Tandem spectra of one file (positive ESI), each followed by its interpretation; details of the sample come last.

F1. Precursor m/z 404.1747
1) 369.1569:15
2) 368.1534:98 C18H26NO5S+
3) 350.1428:15 C18H24NO4S+
4) 340.1584:58 C17H26NO4S+
5) 332.1323:7 C18H22NO3S+
6) 327.1272:8 C16H23O5S+
7) 326.1427:21 C16H24NO4S+
8) 322.1477:49 C17H24NO3S+
9) 318.1458:10
10) 317.1423:98 C15H25O5S+
11) 312.1632:14 C16H26NO3S+
12) 308.1322:13 C16H22NO3S+
13) 299.1317:13 C15H23O4S+
14) 298.1477:57 C15H24NO3S+
15) 294.1526:10 C16H24NO2S+
16) 281.1213:16 C15H21O3S+
17) 280.1372:18 C15H22NO2S+
18) 271.1004:7 C13H19O4S+
19) 270.1528:15 C14H24NO2S+
20) 263.1105:8 C15H19O2S+
21) 253.1262:24 C14H21O2S+
22) 241.1439:47 C13H21O4+
23) 235.1155:6 C14H19OS+
24) 223.1334:21 C13H19O3+
25) 205.1227:15 C13H17O2+
26) 195.1382:14 C12H19O2+
27) 187.1121:6 C13H15O+
28) 177.1277:17 C12H17O+
29) 164.0379:24 C5H10NO3S+
30) 162.0223:100 C5H8NO3S+
31) 149.1329:7 C11H17+
32) 146.0273:53 C5H8NO2S+
33) 135.1170:12 C10H15+
34) 130.0501:24 C5H8NO3+
35) 122.0272:16 C3H8NO2S+
36) 118.0324:12 C4H8NOS+
Which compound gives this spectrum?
C18H30NO7S+; most likely C18H29NO7S as [M+H]+. No structure assigned. tR 4.3 min.

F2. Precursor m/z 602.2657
1) 459.2066:7 C23H31N4O4S+
2) 402.2434:7
3) 401.2401:24 C18H33N4O6+
4) 361.1959:12
5) 360.1924:31
6) 341.1363:5
7) 340.1330:42 C15H22N3O4S+
8) 318.1816:8 C17H24N3O3+
9) 312.1381:4
10) 285.2000:5
11) 284.1974:18 C14H26N3O3+
12) 283.1291:5 C13H19N2O5+
13) 263.1396:16 C14H19N2O3+
14) 262.1188:7 C13H16N3O3+
15) 257.0956:5
16) 246.1320:4
17) 245.1288:55 C14H17N2O2+
18) 243.1344:5 C11H19N2O4+
19) 239.1756:7 C13H23N2O2+
20) 229.1552:13 C11H21N2O3+
21) 227.1759:8 C12H23N2O2+
22) 218.1372:5
23) 217.1339:100 C13H17N2O+
24) 213.1599:6 C11H21N2O2+
25) 205.0974:11 C11H13N2O2+
26) 202.1270:6
27) 201.1236:38 C9H17N2O3+
28) 199.1806:6 C11H23N2O+
29) 188.0709:4
30) 183.1132:6 C9H15N2O2+
31) 171.1129:11 C8H15N2O2+
32) 167.0818:4
33) 166.0865:5 C9H12NO2+
34) 159.0919:8 C10H11N2+
35) 143.1180:4 C7H15N2O+
36) 116.0708:24 C5H10NO2+
Identity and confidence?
C29H40N5O7S+; most likely C29H39N5O7S as [M+H]+. No structure assigned. This scan alone may not settle the call. tR 4.0 min.
Candidates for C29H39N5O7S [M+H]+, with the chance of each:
- CSCCC(NC(=O)C1CCC(=O)N1)C(=O)N1CCCC1C(=O)NC(Cc1ccccc1)C(=O)N1CCCC1C(=O)O (in silico) (0.20)
- not listed (0.80)

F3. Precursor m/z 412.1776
1) 412.1774:100 C18H31NNaO6S+ (precursor)
2) 394.1671:1
3) 369.1907:12
4) 368.1874:96 C17H31NNaO4S+
5) 367.1744:1
6) 350.1768:4 C17H29NNaO3S+
7) 326.1768:1
8) 283.1345:3
9) 280.1709:3
10) 252.1661:1
11) 251.1623:15 C13H24NaO3+
12) 249.1465:2
13) 205.1564:1
14) 186.0199:4 C5H9NNaO3S+
15) 185.0073:1
16) 184.0042:28 C5H7NNaO3S+
17) 164.0375:1
18) 162.0219:1
19) 152.0321:9 C5H7NNaO3+
20) 140.0143:2
Identity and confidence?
C18H31NNaO6S+; most likely C18H31NO6S as [M+Na]+. No structure assigned. Likely class: Carboxylic acids and derivatives. This ion alone may not settle the call. tR 4.3 min.

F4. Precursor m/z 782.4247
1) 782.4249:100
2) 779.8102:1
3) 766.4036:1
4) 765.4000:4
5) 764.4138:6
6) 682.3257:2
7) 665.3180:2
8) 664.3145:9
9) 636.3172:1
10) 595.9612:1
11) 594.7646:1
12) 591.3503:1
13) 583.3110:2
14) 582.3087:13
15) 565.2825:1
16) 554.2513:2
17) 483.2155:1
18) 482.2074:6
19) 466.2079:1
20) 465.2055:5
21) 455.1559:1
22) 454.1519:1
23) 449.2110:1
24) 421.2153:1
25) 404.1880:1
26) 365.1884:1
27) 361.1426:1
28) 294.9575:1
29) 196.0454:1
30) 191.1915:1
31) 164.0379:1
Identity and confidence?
Losses from the precursor: NH3 to 765.4000, H2O to 764.4138. tR 4.3 min.

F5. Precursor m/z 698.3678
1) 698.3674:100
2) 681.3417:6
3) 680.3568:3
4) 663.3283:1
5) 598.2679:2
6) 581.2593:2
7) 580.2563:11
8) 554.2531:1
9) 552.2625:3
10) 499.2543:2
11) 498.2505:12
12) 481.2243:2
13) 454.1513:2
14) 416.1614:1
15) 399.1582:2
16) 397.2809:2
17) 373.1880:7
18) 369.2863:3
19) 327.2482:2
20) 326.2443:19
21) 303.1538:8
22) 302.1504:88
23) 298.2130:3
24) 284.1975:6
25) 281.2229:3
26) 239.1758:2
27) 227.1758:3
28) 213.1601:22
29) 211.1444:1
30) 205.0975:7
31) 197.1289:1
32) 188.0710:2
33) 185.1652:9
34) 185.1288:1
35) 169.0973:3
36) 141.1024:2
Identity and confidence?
Not annotated. tR 4.0 min.

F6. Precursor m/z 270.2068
1) 257.0925:100
2) 245.1164:5
3) 239.0808:8
4) 229.0969:9
5) 211.0869:17
6) 207.1382:23 C13H19O2+
7) 193.1224:10 C12H17O2+
8) 189.1276:9 C13H17O+
9) 179.1436:11 C12H19O+
10) 176.0196:5
11) 175.1124:6 C12H15O+
12) 165.0912:10
13) 163.1482:7 C12H19+
14) 161.1328:83 C12H17+
15) 153.0911:11 C9H13O2+
16) 151.0757:12
17) 149.1336:6 C11H17+
18) 147.1171:13 C11H15+
19) 139.0755:11 C8H11O2+
20) 137.0964:14 C9H13O+
21) 133.1013:6 C10H13+
22) 123.1169:12 C9H15+
23) 123.0808:29 C8H11O+
24) 121.1012:16 C9H13+
25) 119.0859:13 C9H11+
26) 115.0755:9 C6H11O2+
27) 113.0599:14 C6H9O2+
28) 111.0806:11 C7H11O+
29) 109.1012:16 C8H13+
30) 107.0857:11 C8H11+
31) 105.0701:9 C8H9+
What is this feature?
Tentative composition C15H28NO3+. tR 4.3 min.

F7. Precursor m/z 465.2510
1) 448.2238:12 C26H30N3O4+
2) 334.1556:12 C20H20N3O2+
3) 318.1319:3
4) 317.1290:23 C20H17N2O2+
5) 307.1637:10
6) 306.1605:72 C19H20N3O+
7) 301.1551:3
8) 300.1711:13 C17H22N3O2+
9) 290.1373:10
10) 289.1339:94 C19H17N2O+
11) 283.1444:12 C17H19N2O2+
12) 279.1707:28 C15H23N2O3+
13) 273.1796:11
14) 272.1761:100 C16H22N3O+
15) 272.1074:3
16) 261.1391:20 C18H17N2+
17) 256.1530:6
18) 255.1495:67 C16H19N2O+
19) 244.1123:12 C18H14N+
20) 234.1281:36 C17H16N+
21) 232.1123:7 C17H14N+
22) 227.1545:12 C15H19N2+
23) 210.1277:3
24) 200.1436:23 C14H18N+
25) 198.1278:4 C14H16N+
26) 187.0868:16 C11H11N2O+
27) 175.0869:11 C10H11N2O+
28) 171.0638:4
29) 170.0603:56 C11H8NO+
30) 166.0866:4 C9H12NO2+
31) 160.0952:4
32) 159.0920:77 C10H11N2+
33) 144.0809:6 C10H10N+
34) 132.0809:11 C9H10N+
35) 130.0653:46 C9H8N+
36) 120.0809:26 C8H10N+
What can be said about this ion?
[M+H]+ of C26H32N4O4; a weak lead is CC(C)CC(NC(=O)C(Cc1ccccc1)NC(=O)C(N)Cc1c[nH]c2ccccc12)C(=O)O or something close to it. tR 4.1 min.
Candidates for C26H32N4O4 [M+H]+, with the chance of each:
- CC(C)CC(NC(=O)C(Cc1ccccc1)NC(=O)C(N)Cc1c[nH]c2ccccc12)C(=O)O (0.18)
- CCC(C)C(NC(=O)C(Cc1ccccc1)NC(=O)C(N)Cc1c[nH]c2ccccc12)C(=O)O (0.10)
- not listed (0.72)

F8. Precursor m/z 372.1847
1) 355.1406:6
2) 313.1658:1
3) 312.1634:9 C16H26NO3S+
4) 270.1531:2
5) 243.1421:1
6) 225.1307:2
7) 197.1360:1
8) 191.1433:7 C13H19O+
9) 183.1206:11 C11H19S+
10) 173.1328:2
11) 164.0379:12 C5H10NO3S+
12) 163.1482:2
13) 163.0258:3
14) 162.0223:82 C5H8NO3S+
15) 153.0914:1
16) 149.1328:8 C11H17+
17) 147.1173:1
18) 146.0275:4
19) 139.0757:2
20) 135.0806:1
21) 131.0535:2
22) 130.0502:100 C5H8NO3+
23) 123.0805:1
24) 122.0272:17 C3H8NO2S+
25) 121.1013:1
26) 121.0649:1
27) 120.9957:4
28) 120.0448:3
29) 120.0116:1
30) 118.0325:2
31) 116.0167:3
32) 113.0598:1
33) 109.1014:2
34) 107.0857:1
Which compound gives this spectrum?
C18H30NO5S+; most likely C18H29NO5S as [M+H]+. No structure assigned. tR 4.2 min.

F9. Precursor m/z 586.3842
1) 455.2874:5 C22H39N4O6+
2) 427.2923:11 C21H39N4O5+
3) 360.1932:7
4) 356.2191:5 C17H30N3O5+
5) 343.2063:12
6) 342.2030:100 C16H28N3O5+
7) 326.2440:5 C17H32N3O3+
8) 326.2082:5 C16H28N3O4+
9) 300.1718:4 C17H22N3O2+
10) 287.1803:6
11) 286.1765:16 C13H24N3O4+
12) 284.1400:4 C16H18N3O2+
13) 272.1761:4
14) 263.1393:3
15) 245.1862:7 C12H25N2O3+
16) 245.1321:3
17) 244.1377:3
18) 243.1344:47 C11H19N2O4+
19) 230.1593:5
20) 229.1551:33 C11H21N2O3+
21) 229.1187:35 C10H17N2O4+
22) 227.1757:36 C12H23N2O2+
23) 217.1373:3
24) 215.1394:11 C10H19N2O3+
25) 213.1600:27 C11H21N2O2+
26) 211.1442:3
27) 202.1272:3
28) 201.1236:50 C9H17N2O3+
29) 200.1842:4
30) 199.1808:51 C11H23N2O+
31) 185.1652:15 C10H21N2O+
32) 183.1495:4
33) 155.0817:14 C7H11N2O2+
34) 141.1023:7 C7H13N2O+
35) 132.1020:3
36) 127.0868:8 C6H11N2O+
What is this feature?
C28H52N5O8+; most likely C28H51N5O8 as [M+H]+. No structure assigned. This scan alone may not settle the call. tR 3.9 min.

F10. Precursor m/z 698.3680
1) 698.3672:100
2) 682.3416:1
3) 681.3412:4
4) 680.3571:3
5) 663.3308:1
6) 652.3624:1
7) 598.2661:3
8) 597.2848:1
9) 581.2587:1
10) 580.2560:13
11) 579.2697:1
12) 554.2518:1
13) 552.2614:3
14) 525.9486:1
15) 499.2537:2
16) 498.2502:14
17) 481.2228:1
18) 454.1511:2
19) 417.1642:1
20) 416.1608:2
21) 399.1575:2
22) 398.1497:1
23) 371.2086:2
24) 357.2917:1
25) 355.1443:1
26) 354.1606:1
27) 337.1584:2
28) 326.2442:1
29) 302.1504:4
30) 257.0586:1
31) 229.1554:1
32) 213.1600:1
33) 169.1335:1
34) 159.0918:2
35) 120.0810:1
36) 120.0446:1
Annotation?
Losses from the precursor: NH3 to 681.3412, H2O to 680.3571. Formula candidates: C35H49FN7O7+ 0.85. If right, neutral C35H48FN7O7, [M+H]+. Under C35H49FN7O7+: main product ions: 681.3412 C35H46FN6O7+, 680.3571 C35H47FN7O6+, 663.3308 C35H44FN6O6+, 652.3624 C34H47FN7O5+, 598.2661 C30H37FN5O7+, 597.2848 C30H38FN6O6+, 580.2560 C30H35FN5O6+, 554.2518 C27H33FN7O5+, 481.2228 C28H33O7+, 454.1511 C22H21FN5O5+, 355.1443 C23H19N2O2+, 326.2442 C17H32N3O3+, 257.0586 C11H6FN6O+, 229.1554 C11H21N2O3+, 213.1600 C11H21N2O2+, 169.1335 C9H17N2O+, 159.0918 C10H11N2+, 120.0810 C8H10N+, 120.0446 C7H6NO+. tR 4.1 min.

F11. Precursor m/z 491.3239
1) 377.2278:1
2) 360.2289:4 C20H30N3O3+
3) 326.2445:2
4) 315.2072:4 C19H27N2O2+
5) 287.2127:1
6) 280.1743:10
7) 279.1707:100 C15H23N2O3+
8) 262.1627:1
9) 261.1600:14 C15H21N2O2+
10) 248.1480:2
11) 247.1444:19 C14H19N2O2+
12) 246.1899:1
13) 245.1864:14 C12H25N2O3+
14) 234.1681:2
15) 233.1651:17 C14H21N2O+
16) 231.1707:2
17) 227.1758:3
18) 220.1526:2
19) 219.1494:21 C13H19N2O+
20) 214.1638:5
21) 213.1600:77 C11H21N2O2+
22) 199.1807:2
23) 186.1686:5
24) 185.1651:75 C10H21N2O+
25) 169.0863:2
26) 166.0866:6 C9H12NO2+
27) 159.0918:1
28) 132.1022:5 C6H14NO2+
29) 123.0806:2
30) 121.0843:5
31) 120.0809:99 C8H10N+
Best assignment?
[M+H]+ of C26H42N4O5; a weak lead is CC(C)CC(N)C(=O)NC(CC(C)C)C(=O)NC(C(=O)NC(Cc1ccccc1)C(=O)O)C(C)C or something close to it. tR 4.0 min.

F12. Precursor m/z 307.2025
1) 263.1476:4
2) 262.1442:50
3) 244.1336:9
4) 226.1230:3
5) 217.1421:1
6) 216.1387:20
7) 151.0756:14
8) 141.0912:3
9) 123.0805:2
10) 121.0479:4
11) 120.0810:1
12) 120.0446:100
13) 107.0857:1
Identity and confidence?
Losses from the precursor: C2H7N to 262.1442, C3H9NO2 to 216.1387. Formula candidates: C17H27N2O3+ 0.63. If right, neutral C17H26N2O3, [M+H]+. Under C17H27N2O3+: main product ions: 262.1442 C15H20NO3+, 244.1336 C15H18NO2+, 216.1387 C14H18NO+, 151.0756 C9H11O2+, 120.0446 C7H6NO+. tR 4.2 min.

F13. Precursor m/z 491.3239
1) 377.2271:3
2) 360.2285:3
3) 326.2446:4 C17H32N3O3+
4) 315.2072:3
5) 281.2229:3
6) 280.1741:9
7) 279.1707:87 C15H23N2O3+
8) 265.1552:5 C14H21N2O3+
9) 263.1401:3
10) 262.1634:3
11) 261.1602:38 C15H21N2O2+
12) 248.1481:2
13) 247.1446:17 C14H19N2O2+
14) 245.1865:11 C12H25N2O3+
15) 245.1288:1
16) 234.1685:3
17) 233.1652:37 C14H21N2O+
18) 231.1708:16 C11H23N2O3+
19) 228.1792:2
20) 227.1758:12 C12H23N2O2+
21) 219.1495:16 C13H19N2O+
22) 215.1012:1
23) 214.1637:7
24) 214.0980:3
25) 213.1600:100 C11H21N2O2+
26) 211.1441:2
27) 199.1807:8 C11H23N2O+
28) 186.1687:4
29) 185.1651:91 C10H21N2O+
30) 183.1496:2
31) 166.0866:15 C9H12NO2+
32) 159.0921:2
33) 132.1022:6 C6H14NO2+
34) 130.0654:2
35) 121.0842:3
36) 120.0809:61 C8H10N+
Identity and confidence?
[M+H]+ of C26H42N4O5; a weak lead is CC(C)CC(N)C(=O)NC(CC(C)C)C(=O)NC(C(=O)NC(Cc1ccccc1)C(=O)O)C(C)C or something close to it. tR 3.9 min.

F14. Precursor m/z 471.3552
1) 386.1942:1
2) 358.2707:1
3) 340.2599:6 C18H34N3O3+
4) 295.2385:4
5) 246.1898:5
6) 245.1864:66 C12H25N2O3+
7) 228.1796:8
8) 227.1758:100 C12H23N2O2+
9) 200.1842:5
10) 199.1808:75 C11H23N2O+
11) 132.1020:3
Annotation?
C24H47N4O5+; most likely C24H46N4O5 as [M+H]+. No structure assigned. tR 4.0 min.

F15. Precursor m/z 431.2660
1) 414.2395:5 C23H32N3O4+
2) 396.1957:4
3) 386.2289:2
4) 385.2274:17
5) 370.1800:11
6) 341.2015:5
7) 331.1882:3
8) 330.1851:24 C21H22N4+•
9) 324.1746:3
10) 318.1487:18
11) 302.1173:5
12) 300.1711:15 C17H22N3O2+
13) 300.1385:2
14) 284.1793:3
15) 283.1445:12 C17H19N2O2+
16) 273.1797:11
17) 272.1762:100 C16H22N3O+
18) 256.1530:8
19) 255.1496:62 C16H19N2O+
20) 245.1863:9 C12H25N2O3+
21) 245.0959:6
22) 227.1546:10 C15H19N2+
23) 210.1282:3
24) 200.1436:21 C14H18N+
25) 199.0902:3
26) 198.1279:3
27) 187.1444:10 C9H19N2O2+
28) 187.0869:9 C11H11N2O+
29) 170.0603:21 C11H8NO+
30) 160.0952:2
31) 159.0920:34 C10H11N2+
32) 153.1024:3
33) 144.0809:3
34) 132.1021:2
35) 132.0810:4 C9H10N+
36) 130.0653:18 C9H8N+
What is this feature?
[M+H]+ of C23H34N4O4; a weak lead is CCC(C)C(NC(=O)C(N)Cc1c[nH]c2ccccc12)C(=O)NC(CC(C)C)C(=O)O or something close to it. tR 3.9 min.
Candidates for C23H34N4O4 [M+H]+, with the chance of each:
- CCC(C)C(NC(=O)C(N)Cc1c[nH]c2ccccc12)C(=O)NC(CC(C)C)C(=O)O (0.12)
- CCC(C)C(NC(=O)C(CC(C)C)NC(=O)C(N)Cc1c[nH]c2ccccc12)C(=O)O (0.11)
- CCC(C)C(NC(=O)C(NC(=O)C(N)Cc1c[nH]c2ccccc12)C(C)CC)C(=O)O (0.09)
- CC(C)CC(NC(=O)C(CC(C)C)NC(=O)C(N)Cc1c[nH]c2ccccc12)C(=O)O (0.09)
- not listed (0.59)

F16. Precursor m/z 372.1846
1) 312.1634:6 C16H26NO3S+
2) 270.1527:1
3) 267.1414:2
4) 209.1541:3
5) 191.1433:12 C13H19O+
6) 183.1205:4 C11H19S+
7) 173.1328:5 C13H17+
8) 164.0379:47 C5H10NO3S+
9) 163.1483:6 C12H19+
10) 163.0259:2
11) 162.0222:100 C5H8NO3S+
12) 153.0912:2
13) 150.1361:1
14) 149.1328:22 C11H17+
15) 147.1171:3
16) 146.0273:11 C5H8NO2S+
17) 139.0756:5 C8H11O2+
18) 135.0806:3
19) 131.0856:1
20) 131.0534:3
21) 130.0501:91 C5H8NO3+
22) 123.0806:1
23) 122.0272:69 C3H8NO2S+
24) 121.1012:2
25) 121.0650:4
26) 120.9956:3
27) 120.0114:2
28) 119.0857:1
29) 118.0323:7 C4H8NOS+
30) 116.0166:3
31) 113.0599:2
32) 109.1014:5 C8H13+
33) 109.0651:1
34) 107.0857:4 C8H11+
Which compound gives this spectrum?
C18H30NO5S+; most likely C18H29NO5S as [M+H]+. No structure assigned. Likely class: Carboxylic acids and derivatives. tR 4.3 min.

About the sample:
Organism or sample type: Streptomyces sp.
Instrument: Q Exactive
Run details: method: C18 reversed phase, positive mode DDA, Q Exactive; time: 14 days; material: culture extract; extract: methanol; medium: ISP-2 agar
Dataset: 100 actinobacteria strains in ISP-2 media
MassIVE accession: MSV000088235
